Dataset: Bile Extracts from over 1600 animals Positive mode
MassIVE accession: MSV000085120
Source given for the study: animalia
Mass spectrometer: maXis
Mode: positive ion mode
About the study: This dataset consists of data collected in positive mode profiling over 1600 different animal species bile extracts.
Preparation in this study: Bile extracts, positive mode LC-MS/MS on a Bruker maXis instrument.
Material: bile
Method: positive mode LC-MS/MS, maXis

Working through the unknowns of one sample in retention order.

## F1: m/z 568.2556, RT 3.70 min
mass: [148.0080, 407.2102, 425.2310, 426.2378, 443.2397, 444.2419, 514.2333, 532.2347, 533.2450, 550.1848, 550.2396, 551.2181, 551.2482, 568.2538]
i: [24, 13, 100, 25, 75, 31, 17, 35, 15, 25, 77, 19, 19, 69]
assignment: [null, null, null, null, null, null, null, null, null, null, "C26H41NNaO8S+", null, null, "C26H43NNaO9S+ (precursor)"]
Assignment: Ion C26H43NNaO9S+, likely [M+Na]+ of C26H43NO9S; structure open. Likely class: Steroids and steroid derivatives.
Possible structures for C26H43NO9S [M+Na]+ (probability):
0.08 CC(CCC(=O)NCCS(=O)(=O)O)C1CCC2C3C(O)CC4CC(O)CCC4(C(=O)O)C3CC(O)C12C (in silico)
0.03 CC(CCC(=O)NCCS(=O)(=O)O)C1CCC2C3C(O)CC4CC(O)CCC4(C)C3CC(O)C12C(=O)O (in silico)
0.89 other

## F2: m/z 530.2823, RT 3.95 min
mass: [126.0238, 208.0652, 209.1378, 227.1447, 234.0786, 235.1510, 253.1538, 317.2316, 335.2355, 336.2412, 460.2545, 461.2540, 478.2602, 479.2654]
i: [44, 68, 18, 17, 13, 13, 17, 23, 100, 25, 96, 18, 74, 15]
assignment: [null, "C7H14NO4S+", null, null, "C9H16NO4S+", null, null, null, "C24H31O+", null, null, null, null, null]
Assignment: Ion C26H44NO8S+, likely [M+H]+ of C26H43NO8S; structure open. Likely class: Steroids and steroid derivatives. A better scan would help confirm this.

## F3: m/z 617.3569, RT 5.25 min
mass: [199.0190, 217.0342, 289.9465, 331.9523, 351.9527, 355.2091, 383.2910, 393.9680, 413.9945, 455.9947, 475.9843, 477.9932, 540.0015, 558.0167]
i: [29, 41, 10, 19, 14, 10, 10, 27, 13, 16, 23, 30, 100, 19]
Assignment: The ion is C35H50N2NaO6+. This ion alone may not settle the call. Some main peaks are unassigned, so the spectrum may be mixed.

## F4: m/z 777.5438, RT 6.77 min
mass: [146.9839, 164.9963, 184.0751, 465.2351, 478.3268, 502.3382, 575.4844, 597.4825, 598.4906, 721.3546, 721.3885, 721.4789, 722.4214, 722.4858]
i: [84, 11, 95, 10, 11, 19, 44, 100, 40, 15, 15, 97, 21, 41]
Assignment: Precursor loses C4H8 to 721.4789, C6H12O6 to 597.4825.

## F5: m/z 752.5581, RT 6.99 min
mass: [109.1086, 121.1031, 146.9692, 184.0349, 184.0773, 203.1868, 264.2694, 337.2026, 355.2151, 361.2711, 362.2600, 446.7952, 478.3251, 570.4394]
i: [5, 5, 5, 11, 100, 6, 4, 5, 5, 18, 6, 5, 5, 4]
assignment: [null, null, null, "C4H11NO5P+", "C12H10NO+", null, "C18H34N+", null, null, "C23H37O3+", null, null, "C24H49NO6P+", null]
Assignment: Best ion formula, uncertain: C43H79NO7P+.

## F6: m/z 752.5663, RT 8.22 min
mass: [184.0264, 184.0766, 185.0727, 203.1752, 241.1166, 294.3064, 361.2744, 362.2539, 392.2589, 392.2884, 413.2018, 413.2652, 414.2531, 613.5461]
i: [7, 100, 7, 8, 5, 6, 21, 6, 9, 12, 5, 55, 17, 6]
assignment: [null, "C12H10NO+", null, null, null, null, "C23H37O3+", null, null, "C20H43NO4P+", null, null, null, null]
Assignment: Best ion formula, uncertain: C43H79NO7P+.
